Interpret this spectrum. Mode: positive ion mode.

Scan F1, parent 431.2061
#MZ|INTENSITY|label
57.071|15|C4H9+
74.097|37|
81.071|13|C6H9+
85.065|34|C5H9O+
93.071|12|C7H9+
107.086|25|C8H11+
109.065|12|C7H9O+
119.086|17|C9H11+
121.102|18|C9H13+
133.102|17|C10H13+
143.086|15|C11H11+
145.101|16|C11H13+
147.080|14|C10H11O+
165.091|13|C10H13O2+
171.117|12|C13H15+
222.961|13|
224.166|20|
431.205|100|C24H31O7+ (precursor)
-> Best ion formula, uncertain: C24H31O7+. This scan alone may not settle the call. Retention 9.4 min.

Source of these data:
Source given for the study: environmental samples
Instrument: Q Exactive HF
Preparation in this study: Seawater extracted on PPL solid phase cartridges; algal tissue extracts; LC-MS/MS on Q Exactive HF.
Material: seawater dissolved organic matter
Extract: PPL solid phase extraction
Setting: kelp forest site 1
Water position: Mid_water
Title: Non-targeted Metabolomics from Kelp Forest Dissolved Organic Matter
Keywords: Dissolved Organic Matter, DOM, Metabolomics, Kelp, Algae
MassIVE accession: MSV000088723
